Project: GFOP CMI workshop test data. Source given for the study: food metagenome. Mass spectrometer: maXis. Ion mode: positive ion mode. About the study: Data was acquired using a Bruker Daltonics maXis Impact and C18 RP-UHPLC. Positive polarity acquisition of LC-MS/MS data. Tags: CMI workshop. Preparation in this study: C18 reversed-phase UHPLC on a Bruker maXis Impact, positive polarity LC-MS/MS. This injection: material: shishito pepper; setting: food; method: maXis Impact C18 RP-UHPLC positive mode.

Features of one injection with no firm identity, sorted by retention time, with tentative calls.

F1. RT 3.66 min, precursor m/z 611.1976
303.0863:100[C16H15O6+] 304.0902:17 153.0183:13[C7H5O4+] 177.0544:9[C10H9O3+] 453.1742:7[C22H29O10+ (loss of C6H6O5)] 195.0294:6[C9H7O5+] 263.0551:6[C13H11O6+] 85.0296:5 129.0548:4
Identity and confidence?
[M+H]+ of C28H34O15; a weak lead is Hesperidin, COc1ccc(C2CC(=O)c3c(O)cc(OC4OC(COC5OC(C)C(O)C(O)C5O)C(O)C(O)C4O)cc3O2)cc1O or something close to it. Likely class: Flavonoids. (p = 0.52).
Candidates for C28H34O15 [M+H]+, with the chance of each: Hesperidin, COc1ccc(C2CC(=O)c3c(O)cc(OC4OC(COC5OC(C)C(O)C(O)C5O)C(O)C(O)C4O)cc3O2)cc1O (0.52); Neohesperidin, COc1ccc(C2CC(=O)c3c(O)cc(OC4OC(CO)C(O)C(O)C4OC4OC(C)C(O)C(O)C4O)cc3O2)cc1O (0.15); none of these (0.33)

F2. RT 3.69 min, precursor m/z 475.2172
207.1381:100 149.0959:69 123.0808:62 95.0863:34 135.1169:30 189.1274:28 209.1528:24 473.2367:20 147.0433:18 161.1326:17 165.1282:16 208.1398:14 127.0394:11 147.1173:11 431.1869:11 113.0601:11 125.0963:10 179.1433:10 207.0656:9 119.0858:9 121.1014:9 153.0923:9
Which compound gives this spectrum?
By mass alone: 165.1282 C11H17O+, 161.1326 C12H17+, 147.1173 C11H15+, 135.1169 C10H15+, 127.0394 C6H7O3+, 125.0963 C8H13O+, 123.0808 C8H11O+, 121.1014 C9H13+, 119.0858 C9H11+, 113.0601 C6H9O2+, 95.0863 C7H11+.

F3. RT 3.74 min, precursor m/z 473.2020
207.1375:100[C13H19O2+] 123.0805:91[C8H11O+] 95.0859:69[C7H11+] 425.1967:61 149.0957:55[C10H13O+] 161.0600:50[C10H9O2+] 135.1169:35[C10H15+] 189.1277:34[C13H17O+] 161.1328:31[C12H17+] 225.1486:30[C13H21O3+] 147.1167:21[C11H15+] 165.1266:21[C11H17O+] 208.1421:20 119.0859:18[C9H11+] 471.1963:17 426.1989:17 113.0598:14[C6H9O2+] 121.1011:14[C9H13+] 427.2002:13 127.0401:13[C6H7O3+] 163.1120:12[C11H15O+] 137.0961:12[C9H13O+]
What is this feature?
Ion C22H33O11+, likely [M+H]+ of C22H32O11; structure open. (p = 0.88)

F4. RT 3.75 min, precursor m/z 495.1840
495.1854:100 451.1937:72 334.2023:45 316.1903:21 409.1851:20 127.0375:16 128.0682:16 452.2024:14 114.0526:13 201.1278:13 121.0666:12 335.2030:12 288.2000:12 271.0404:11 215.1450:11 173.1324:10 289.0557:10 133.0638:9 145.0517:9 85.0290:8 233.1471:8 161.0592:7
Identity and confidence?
Ion formula C22H32NaO11+; adduct and structure open. Another ion of the same compound would help confirm this.

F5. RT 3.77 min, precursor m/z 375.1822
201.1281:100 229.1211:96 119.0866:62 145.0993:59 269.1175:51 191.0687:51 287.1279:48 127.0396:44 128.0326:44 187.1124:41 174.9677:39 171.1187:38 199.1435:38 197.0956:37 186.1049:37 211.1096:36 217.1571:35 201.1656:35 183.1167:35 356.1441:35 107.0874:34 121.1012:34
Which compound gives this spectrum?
By mass alone: 127.0396 C6H7O3+, 121.1012 C9H13+.

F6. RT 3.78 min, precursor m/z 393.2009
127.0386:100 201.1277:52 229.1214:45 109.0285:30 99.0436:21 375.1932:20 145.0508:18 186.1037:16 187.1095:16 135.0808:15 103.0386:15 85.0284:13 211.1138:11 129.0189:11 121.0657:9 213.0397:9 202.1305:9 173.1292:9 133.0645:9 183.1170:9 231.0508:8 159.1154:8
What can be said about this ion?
By mass alone: 145.0508 C7H5N4+, 135.0808 C9H11O+, 129.0189 C5H5O4+, 109.0285 C6H5O2+, 103.0386 C4H7O3+, 85.0284 C4H5O2+.

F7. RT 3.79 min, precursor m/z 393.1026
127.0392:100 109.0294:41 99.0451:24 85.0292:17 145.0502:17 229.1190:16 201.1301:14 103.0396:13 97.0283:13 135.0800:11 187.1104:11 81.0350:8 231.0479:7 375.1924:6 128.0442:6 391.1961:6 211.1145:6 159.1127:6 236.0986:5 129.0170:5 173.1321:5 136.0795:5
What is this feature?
By mass alone: 173.1321 C13H17+, 127.0392 C6H7O3+, 103.0396 C4H7O3+, 97.0283 C5H5O2+, 85.0292 C4H5O2+.

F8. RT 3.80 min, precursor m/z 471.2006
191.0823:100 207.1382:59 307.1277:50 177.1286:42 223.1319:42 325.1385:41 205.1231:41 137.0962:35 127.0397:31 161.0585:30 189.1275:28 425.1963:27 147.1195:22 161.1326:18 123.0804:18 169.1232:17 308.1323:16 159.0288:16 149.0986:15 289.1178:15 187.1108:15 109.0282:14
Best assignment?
Ion formula C26H31O8+; adduct and structure open. This scan alone may not settle the call.

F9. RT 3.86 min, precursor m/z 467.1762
127.0391:100[C6H7O3+] 109.0285:27[C6H5O2+] 145.0495:23[C6H9O4+] 231.0506:17[C9H11O7+] 103.0397:14[C4H7O3+] 213.0398:11[C9H9O6+] 99.0442:10[C5H7O2+] 85.0285:8[C4H5O2+] 344.0841:8 128.0432:7 97.0283:7[C5H5O2+] 314.0735:7 159.0277:5 147.0314:5 187.0618:5 169.0496:4[C8H9O4+] 253.0703:4[C12H13O6+] 129.0179:4[C5H5O4+] 273.0617:4 110.0321:4 368.0820:4 339.0735:3
Best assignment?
Ion C19H31O13+, likely [M+H]+ of C19H30O13; structure open. (p = 0.86)

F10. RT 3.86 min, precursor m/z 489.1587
489.1580:100[C19H30NaO13+ precursor] 445.1679:68[C18H30NaO11+ (loss of CO2)] 383.1657:27 446.1707:16 185.0419:13[C6H10NaO5+] 385.1506:13[C18H25O9+ (loss of CH5NaO4)] 403.1564:13[C16H28NaO10+ (loss of C3H2O3)] 427.1605:10 283.1137:9 301.1248:9[C12H22NaO7+ (loss of C7H8O6)] 487.2547:9 384.1704:7 177.0543:7[C10H9O3+] 345.1165:6[C13H22NaO9+ (loss of C6H8O4)] 127.0396:5[C6H7O3+] 404.1585:5 97.0301:5 386.1471:4 137.0957:4[C9H13O+] 341.1566:4[C15H26NaO7+ (loss of C4H4O6)] 207.1422:4 428.1608:4
What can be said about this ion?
Ion C19H30NaO13+, likely [M+Na]+ of C19H30O13; structure open. Another ion of the same compound would help confirm this. (p = 0.81)

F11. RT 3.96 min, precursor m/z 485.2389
219.1739:100[C15H23O+] 161.1321:84[C12H17+] 201.1634:74[C15H21+] 127.0382:55[C6H7O3+] 159.1183:40 145.1026:33 133.1021:32[C10H13+] 135.1170:29[C10H15+] 145.0486:28 237.1858:27[C15H25O2+] 173.1335:24[C13H17+] 191.1794:24[C14H23+] 147.1165:23[C11H15+] 131.0868:21 119.0856:20[C9H11+] 85.0294:19[C4H5O2+] 238.1433:19 223.1352:18 189.1679:17 107.0863:17[C8H11+] 137.0969:17[C9H13O+] 109.1031:16
What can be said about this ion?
Ion C24H37O10+, likely [M+H]+ of C24H36O10; structure open. (p = 0.75)

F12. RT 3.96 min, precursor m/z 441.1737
441.1734:100[C19H30NaO10+ precursor] 397.1832:74[C18H30NaO8+ (loss of CO2)] 438.2159:24 398.1826:22 423.1630:20[C19H28NaO9+ (loss of H2O)] 355.1724:19[C16H28NaO7+ (loss of C3H2O3)] 439.2274:19 289.0522:14[C9H14NaO9+ (loss of C10H16O)] 133.1007:10[C10H13+] 337.1637:9 379.1754:9 191.1423:8[C13H19O+] 127.0382:8[C6H7O3+] 287.0395:7[C11H11O9+ (loss of C8H19NaO)] 137.0967:7[C9H13O+] 193.1196:6[C10H18NaO2+] 399.1855:5 149.1310:5 439.1565:5 151.1120:5[C10H15O+] 227.0505:5 209.1562:4
Best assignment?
Ion C19H30NaO10+, likely [M+Na]+ of C19H30O10; structure open. (p = 0.90).
Candidates for C19H30O10 [M+Na]+, with the chance of each: CC(C)C1=CC(OC2OC(COC(=O)CC(=O)O)C(O)C(O)C2O)C(C)(O)CC1 (0.12); C=CC(C)(O)CCC=C(C)COC1OC(COC(=O)CC(=O)O)C(O)C(O)C1O (in silico) (0.08); none of these (0.80)

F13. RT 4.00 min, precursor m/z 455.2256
455.2259:100[C21H36NaO9+ precursor] 275.1621:98[C15H24NaO3+ (loss of C6H12O6)] 276.1647:16 193.0500:13[C10H9O4+] 130.0630:12 453.2097:11 313.1260:10[C13H22NaO7+ (loss of C8H14O2)] 133.1013:8[C10H13+] 159.0896:7 127.0381:7[C6H7O3+] 373.1549:7 226.1187:7 137.0958:7[C9H13O+] 153.0920:7[C9H13O2+] 151.1129:6 277.1736:6 191.1436:5[C13H19O+] 145.0510:5 198.1248:5 280.1184:5 266.1233:5 173.1293:4
Annotation?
Best ion formula, uncertain: C21H36NaO9+. (p = 0.63)

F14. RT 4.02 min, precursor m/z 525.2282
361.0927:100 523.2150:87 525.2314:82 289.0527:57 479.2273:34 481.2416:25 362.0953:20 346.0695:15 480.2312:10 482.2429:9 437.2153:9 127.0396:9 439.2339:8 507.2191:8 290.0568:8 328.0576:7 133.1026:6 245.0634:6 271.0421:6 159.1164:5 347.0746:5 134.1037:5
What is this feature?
By mass alone: 159.1164 C12H15+, 127.0396 C6H7O3+.

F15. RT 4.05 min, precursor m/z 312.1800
312.1797:100[C16H26NO5+ precursor] 137.1324:89[C10H17+ (loss of C6H9NO5)] 158.0445:31[C6H8NO4+ (loss of C10H18O)] 95.0863:23[C7H11+] 140.0344:18[C6H6NO3+ (loss of C10H20O2)] 81.0707:18[C6H9+] 176.0547:17[C6H10NO5+ (loss of C10H16)] 188.0552:15[C7H10NO5+ (loss of C9H16)] 149.0595:13[C9H9O2+ (loss of C7H17NO3)] 138.1354:12 128.0357:11 164.1449:8 284.1837:8 238.1444:7[C13H20NO3+ (loss of C3H6O2)] 105.0331:5[C7H5O+] 256.1190:5[C12H18NO5+ (loss of C4H8)] 156.0297:5[C6H6NO4+ (loss of C10H20O)] 152.0355:4 252.1606:4[C14H22NO3+ (loss of C2H4O2)] 192.1368:4 220.1327:4[C13H18NO2+ (loss of C3H8O3)] 114.0178:4[C4H4NO3+ (loss of C12H22O2)]
What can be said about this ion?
Ion C16H26NO5+, likely [M+H]+ of C16H25NO5; structure open. (p = 0.74)

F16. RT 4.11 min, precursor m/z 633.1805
633.1801:100[C28H34NaO15+ precursor] 303.0878:18[C16H15O6+] 331.0995:11[C12H20NaO9+] 476.1165:5[C19H24O14+•] 377.0530:4[C8H18NaO15+] 177.0556:4[C10H9O3+] 153.0186:4[C7H5O4+] 483.1125:3 395.0653:3 325.0741:3[C9H18NaO11+] 304.0892:3 359.0454:2[C10H15O14+] 419.0662:2 503.0925:2 401.0802:1 147.0430:1 477.1186:1 316.0660:1 127.0390:1[C6H7O3+] 487.1247:1[C24H23O11+ (loss of C4H11NaO4)] 326.0754:1 332.1061:1
What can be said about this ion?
[M+Na]+ of C28H34O15; probably Neohesperidin, COc1ccc(C2CC(=O)c3c(O)cc(OC4OC(CO)C(O)C(O)C4OC4OC(C)C(O)C(O)C4O)cc3O2)cc1O or a near isomer. Likely class: Flavonoids. (p = 0.88).
Candidates for C28H34O15 [M+Na]+, with the chance of each: Neohesperidin, COc1ccc(C2CC(=O)c3c(O)cc(OC4OC(CO)C(O)C(O)C4OC4OC(C)C(O)C(O)C4O)cc3O2)cc1O (0.10); Hesperidin, COc1ccc(C2CC(=O)c3c(O)cc(OC4OC(COC5OC(C)C(O)C(O)C5O)C(O)C(O)C4O)cc3O2)cc1O (0.06); COc1cc(C2CC(=O)c3c(O)cc(OC4OC(CO)C(O)C(O)C4OC4OC(C)C(O)C(O)C4O)cc3O2)ccc1O (0.06); COc1ccc(C=CC(=O)c2c(O)cc(OC3OC(CO)C(O)C(O)C3OC3OC(C)C(O)C(O)C3O)cc2O)cc1O (0.06); Clematin, COc1cc(C2CC(=O)c3c(O)cc(OC4OC(COC5OC(C)C(O)C(O)C5O)C(O)C(O)C4O)cc3O2)ccc1O (0.04); none of these (0.68)

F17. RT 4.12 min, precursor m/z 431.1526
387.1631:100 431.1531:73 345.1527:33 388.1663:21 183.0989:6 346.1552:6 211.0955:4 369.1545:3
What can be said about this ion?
Precursor loses CO2 to 387.1631, C3H2O3 to 345.1527.

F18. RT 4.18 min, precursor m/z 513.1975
247.1333:100[C15H19O3+] 229.1221:65[C15H17O2+] 187.1126:55[C13H15O+] 201.1276:52[C14H17O+] 173.1335:24[C13H17+] 248.1369:20 205.1224:20[C13H17O2+] 135.0807:19[C9H11O+] 219.1382:19[C14H19O2+] 163.0750:14[C10H11O2+] 230.1263:13 191.0690:11 149.0949:10 511.2427:10 109.0297:10 127.0381:10 202.1288:7 188.1170:7 177.0536:7 265.1459:7 159.1159:6 337.0501:6
Best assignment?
Ion C24H33O12+, likely [M+H]+ of C24H32O12; structure open. (p = 0.89)

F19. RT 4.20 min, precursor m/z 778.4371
778.4368:100[C38H56N11O7+ precursor] 761.4114:4[C38H53N10O7+ (loss of NH3)] 750.4424:3[C37H56N11O6+ (loss of CO)] 334.1875:2 331.0828:2 762.4128:2 351.2129:2 733.4159:1[C37H53N10O6+ (loss of CH3NO)] 309.1920:1 751.4496:1 480.2346:1 690.3737:1[C35H48N9O6+ (loss of C3H8N2O)] 577.2882:1[C29H37N8O5+] 212.1387:1[C10H18N3O2+] 734.4160:1 662.3812:1 691.3796:1 306.1947:1[C17H26N2O3+•] 520.2673:1[C27H34N7O4+]
Which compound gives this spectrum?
Ion C38H56N11O7+, likely [M+H]+ of C38H55N11O7; structure open. Likely class: Carboxylic acids and derivatives. (p = 0.81)

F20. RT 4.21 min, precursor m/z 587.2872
120.0805:100[C8H10N+] 502.1978:99[C28H28N3O6+ (loss of C5H11N)] 188.1435:62[C13H18N+] 380.1696:52[C17H24N4O6+•] 417.1806:46[C25H25N2O4+ (loss of C8H14N2O2)] 503.2026:38 232.1573:36[C14H20N2O+•] 146.0611:33[C9H8NO+] 207.0654:22[C11H11O4+] 121.0854:18 164.0708:17[C9H10NO2+] 309.1226:17[C18H17N2O3+] 293.1301:16 458.2067:16[C27H28N3O4+ (loss of C6H11NO2)] 282.1130:15[C17H16NO3+] 259.1420:15 233.1588:15 418.1830:14 218.1175:13[C13H16NO2+] 355.1299:12[C19H19N2O5+] 277.1336:12[C18H17N2O+] 265.1325:11
What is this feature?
Best ion formula, uncertain: C33H39N4O6+. This spectrum alone may not be enough to confirm it. (p = 0.64)

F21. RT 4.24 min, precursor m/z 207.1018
161.0599:100[C10H9O2+ (loss of C2H6O)] 176.0839:56[C11H12O2+•] 133.0656:40[C9H9O+ (loss of C3H6O2)] 131.0507:14 149.0556:13 177.0513:12 162.0621:11 163.0411:9 121.0659:9 105.0722:9 145.0652:8[C10H9O+ (loss of C2H6O2)] 147.0443:8[C9H7O2+ (loss of C3H8O)] 129.0353:8 165.1257:8 151.0773:7 132.0595:7 91.0567:6 175.0384:6 175.0717:5 192.0437:5 93.0716:5 147.0816:5[C10H11O+ (loss of C2H4O2)]
Which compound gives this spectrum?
Best ion formula, uncertain: C12H15O3+. Another ion of the same compound would help confirm this. (p = 0.80)

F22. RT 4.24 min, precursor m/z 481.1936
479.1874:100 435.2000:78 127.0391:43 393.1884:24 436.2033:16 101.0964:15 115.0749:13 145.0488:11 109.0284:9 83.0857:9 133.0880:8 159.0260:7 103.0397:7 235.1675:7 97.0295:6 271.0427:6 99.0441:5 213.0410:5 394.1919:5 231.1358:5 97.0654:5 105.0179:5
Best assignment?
By mass alone: 127.0391 C6H7O3+, 109.0284 C6H5O2+, 103.0397 C4H7O3+, 101.0964 C6H13O+, 99.0441 C5H7O2+, 83.0857 C6H11+.
